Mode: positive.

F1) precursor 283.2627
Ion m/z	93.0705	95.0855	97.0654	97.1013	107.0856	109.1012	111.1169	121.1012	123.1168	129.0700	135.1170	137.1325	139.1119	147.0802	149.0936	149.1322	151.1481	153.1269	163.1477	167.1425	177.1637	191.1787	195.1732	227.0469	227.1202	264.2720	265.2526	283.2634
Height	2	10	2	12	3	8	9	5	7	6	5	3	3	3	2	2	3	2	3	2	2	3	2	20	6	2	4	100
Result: Ion C18H35O2+, likely [M+H]+ of C18H34O2; structure open. RT = 24.2 min

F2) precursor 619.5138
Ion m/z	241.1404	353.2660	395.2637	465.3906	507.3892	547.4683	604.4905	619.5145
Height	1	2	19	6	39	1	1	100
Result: Reads as inorganic or metal-containing ion. A better scan would help confirm this. RT = 23.4 min

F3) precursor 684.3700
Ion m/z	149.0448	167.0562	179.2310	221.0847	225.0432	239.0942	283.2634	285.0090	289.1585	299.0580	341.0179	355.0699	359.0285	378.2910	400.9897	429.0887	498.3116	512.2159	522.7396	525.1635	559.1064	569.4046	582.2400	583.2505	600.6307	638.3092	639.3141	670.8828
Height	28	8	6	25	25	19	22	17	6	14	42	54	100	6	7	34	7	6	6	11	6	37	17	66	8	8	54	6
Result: Reads as siloxane background ion. RT = 24.2 min

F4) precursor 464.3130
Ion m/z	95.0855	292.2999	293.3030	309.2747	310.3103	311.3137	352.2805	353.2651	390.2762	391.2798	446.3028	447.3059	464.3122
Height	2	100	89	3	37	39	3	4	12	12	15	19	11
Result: Probably LPE O-18:2, C23H46NO6P, as [M+H]+. A better scan would help confirm this. RT = 23.3 min

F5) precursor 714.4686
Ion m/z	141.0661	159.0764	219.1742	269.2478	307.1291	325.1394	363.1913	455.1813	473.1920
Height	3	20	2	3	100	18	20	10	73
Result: Likely Antioxidant 697, CC(C)(C)c1cc(CCC(=O)OCCNC(=O)C(=O)NCCOC(=O)CCc2cc(C(C)(C)C)c(O)c(C(C)(C)C)c2)cc(C(C)(C)C)c1O (C40H60N2O8, [M+NH4]+). RT = 23.6 min.
Possible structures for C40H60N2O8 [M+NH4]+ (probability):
  Antioxidant 697, CC(C)(C)c1cc(CCC(=O)OCCNC(=O)C(=O)NCCOC(=O)CCc2cc(C(C)(C)C)c(O)c(C(C)(C)C)c2)cc(C(C)(C)C)c1O: 0.83
  other: 0.17

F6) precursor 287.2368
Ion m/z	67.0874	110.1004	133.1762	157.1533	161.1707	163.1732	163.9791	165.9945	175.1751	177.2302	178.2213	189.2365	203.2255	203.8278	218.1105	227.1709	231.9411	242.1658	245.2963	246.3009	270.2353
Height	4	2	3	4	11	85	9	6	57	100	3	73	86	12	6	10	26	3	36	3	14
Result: Composition C20H31O+; not identified further. A better scan would help confirm this. Some main peaks are unassigned, so the spectrum may be mixed. RT = 23.2 min

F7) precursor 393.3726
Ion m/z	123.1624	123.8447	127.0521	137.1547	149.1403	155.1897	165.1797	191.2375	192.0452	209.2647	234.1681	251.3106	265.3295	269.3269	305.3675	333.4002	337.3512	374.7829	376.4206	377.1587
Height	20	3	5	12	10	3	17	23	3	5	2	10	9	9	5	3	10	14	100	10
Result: Best ion formula, uncertain: C26H49O2+. A better scan would help confirm this. Some main peaks are unassigned, so the spectrum may be mixed. RT = 23.4 min

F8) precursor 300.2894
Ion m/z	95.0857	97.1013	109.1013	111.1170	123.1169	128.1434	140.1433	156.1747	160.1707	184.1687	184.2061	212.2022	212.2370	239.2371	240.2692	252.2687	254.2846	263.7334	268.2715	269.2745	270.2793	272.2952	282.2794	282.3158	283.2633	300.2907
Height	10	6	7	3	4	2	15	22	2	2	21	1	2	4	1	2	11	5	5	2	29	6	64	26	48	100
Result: Tentatively Palmitoylethanolamide, CCCCCCCCCCCCCCCC(=O)NCCO or a related isomer (C18H37NO2, [M+H]+). RT = 23.8 min.
Possible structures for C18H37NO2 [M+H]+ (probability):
  Palmitoylethanolamide, CCCCCCCCCCCCCCCC(=O)NCCO: 0.56
  2-aminoethyl hexadecanoate, CCCCCCCCCCCCCCCC(=O)OCCN: 0.03
  other: 0.41

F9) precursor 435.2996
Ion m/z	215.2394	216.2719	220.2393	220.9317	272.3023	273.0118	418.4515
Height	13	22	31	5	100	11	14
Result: Composition C28H39N2O2+; not identified further. A better scan would help confirm this. Some main peaks are unassigned, so the spectrum may be mixed. RT = 24.2 min

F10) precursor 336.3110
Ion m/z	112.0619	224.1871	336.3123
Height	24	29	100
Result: [M+H]+ of C19H37N5; best candidate, uncertain: CC(C)(C)CC(C)(C)Nc1ncnc(NC(C)(C)CC(C)(C)C)n1. RT = 24.0 min.
Possible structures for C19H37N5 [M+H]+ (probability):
  CC(C)(C)CC(C)(C)Nc1ncnc(NC(C)(C)CC(C)(C)C)n1: 0.51
  2-N,4-N-bis(2-ethylhexyl)-1,3,5-triazine-2,4-diamine, CCCCC(CC)CNc1ncnc(NCC(CC)CCCC)n1: 0.06
  CCC(C)(C)C(C)(C)Nc1ncnc(NC(C)(C)C(C)(C)CC)n1: 0.03
  other: 0.40

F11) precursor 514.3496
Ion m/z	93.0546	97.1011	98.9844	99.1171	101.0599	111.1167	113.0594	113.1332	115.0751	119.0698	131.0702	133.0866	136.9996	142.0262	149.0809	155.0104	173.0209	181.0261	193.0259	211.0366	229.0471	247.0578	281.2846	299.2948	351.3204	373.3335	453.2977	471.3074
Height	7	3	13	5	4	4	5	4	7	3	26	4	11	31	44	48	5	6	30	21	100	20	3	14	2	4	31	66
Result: Best ion formula, uncertain: C24H53NO8P+. RT = 23.0 min

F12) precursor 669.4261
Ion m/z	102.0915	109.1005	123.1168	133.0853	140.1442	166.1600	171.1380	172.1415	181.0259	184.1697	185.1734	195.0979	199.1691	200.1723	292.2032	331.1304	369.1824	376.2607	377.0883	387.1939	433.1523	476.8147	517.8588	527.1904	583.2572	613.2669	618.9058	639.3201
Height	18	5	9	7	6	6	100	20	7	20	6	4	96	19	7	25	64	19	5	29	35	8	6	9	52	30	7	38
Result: Small ions: 140.1442 C9H18N+, 123.1168 C9H15+, 102.0915 C5H12NO+. RT = 23.7 min

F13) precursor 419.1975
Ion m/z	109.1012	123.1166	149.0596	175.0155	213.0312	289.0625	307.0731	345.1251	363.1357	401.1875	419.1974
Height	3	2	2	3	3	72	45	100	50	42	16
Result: Best ion formula, uncertain: C23H32O5P+. RT = 24.3 min

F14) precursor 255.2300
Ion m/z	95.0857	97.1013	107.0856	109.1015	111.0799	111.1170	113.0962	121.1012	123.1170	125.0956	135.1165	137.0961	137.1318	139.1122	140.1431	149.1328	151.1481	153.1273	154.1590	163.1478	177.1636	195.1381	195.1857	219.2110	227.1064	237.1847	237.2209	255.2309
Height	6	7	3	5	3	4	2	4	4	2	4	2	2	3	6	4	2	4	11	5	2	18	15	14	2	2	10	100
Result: Ion C16H31O2+, likely [M+H]+ of C16H30O2; structure open. RT = 23.8 min

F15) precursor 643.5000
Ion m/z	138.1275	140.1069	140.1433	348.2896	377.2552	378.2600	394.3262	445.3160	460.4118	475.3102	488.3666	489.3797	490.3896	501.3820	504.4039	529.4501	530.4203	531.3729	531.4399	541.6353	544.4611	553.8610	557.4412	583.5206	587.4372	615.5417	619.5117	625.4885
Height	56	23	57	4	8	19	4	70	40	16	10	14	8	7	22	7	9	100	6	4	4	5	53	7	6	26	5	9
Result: Reads as inorganic or metal-containing ion. A better scan would help confirm this. RT = 23.4 min

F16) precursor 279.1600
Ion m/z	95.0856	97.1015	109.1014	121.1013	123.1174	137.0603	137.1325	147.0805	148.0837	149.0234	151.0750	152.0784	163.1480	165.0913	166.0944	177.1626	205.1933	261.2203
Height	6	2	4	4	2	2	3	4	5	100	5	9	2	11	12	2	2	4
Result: Ion C16H23O4+, likely [M+H]+ of C16H22O4; structure open. A better scan would help confirm this. RT = 23.6 min.
Possible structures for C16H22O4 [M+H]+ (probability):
  Octyl hydrogen phthalate, CCCCCCCCOC(=O)c1ccccc1C(=O)O: 0.11
  MEHP, CCCCC(CC)COC(=O)c1ccccc1C(=O)O: 0.07
  Dibutyl phthalate, CCCCOC(=O)c1ccccc1C(=O)OCCCC: 0.07
  Diisobutyl phthalate, CC(C)COC(=O)c1ccccc1C(=O)OCC(C)C: 0.04
  other: 0.71

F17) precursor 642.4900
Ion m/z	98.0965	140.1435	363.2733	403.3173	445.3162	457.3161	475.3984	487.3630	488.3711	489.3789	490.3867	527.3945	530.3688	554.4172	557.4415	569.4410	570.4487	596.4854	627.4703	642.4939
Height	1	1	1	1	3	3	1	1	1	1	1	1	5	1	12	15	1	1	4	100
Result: Ranked ion formulas (unconfirmed): C36H68NO8+ 0.22. Small ions: 140.1435 C9H18N+, 98.0965 C6H12N+. RT = 23.8 min

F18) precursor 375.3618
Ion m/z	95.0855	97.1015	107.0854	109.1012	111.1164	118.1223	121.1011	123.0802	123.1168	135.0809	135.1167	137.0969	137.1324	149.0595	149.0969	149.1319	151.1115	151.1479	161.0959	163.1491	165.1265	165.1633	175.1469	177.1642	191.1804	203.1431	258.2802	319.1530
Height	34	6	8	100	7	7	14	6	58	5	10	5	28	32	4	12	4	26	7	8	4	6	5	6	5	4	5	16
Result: Assigned ions: 137.1324 C10H17+, 123.1168 C9H15+, 109.1012 C8H13+, 95.0855 C7H11+. Best ion formula, uncertain: C26H47O+. RT = 23.5 min

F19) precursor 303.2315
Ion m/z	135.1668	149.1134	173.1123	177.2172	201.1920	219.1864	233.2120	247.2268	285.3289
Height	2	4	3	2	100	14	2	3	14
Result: Composition C20H31O2+; not identified further. A better scan would help confirm this. Some main peaks are unassigned, so the spectrum may be mixed. RT = 23.2 min

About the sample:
Source: Homo sapiens
Instrument: LTQ Orbitrap Velos
Study design: Lipidomics of primary human airway epithelial cells infected with icMERS-CoV or mock-infected, sampled over a 0-48 h time course. The study asks how the host lipid profile changes during coronavirus infection.
Method: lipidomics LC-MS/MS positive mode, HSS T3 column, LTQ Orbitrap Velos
Time: 12 h
Material: primary human airway epithelial cells
Treatment: icMERS-CoV infection
Data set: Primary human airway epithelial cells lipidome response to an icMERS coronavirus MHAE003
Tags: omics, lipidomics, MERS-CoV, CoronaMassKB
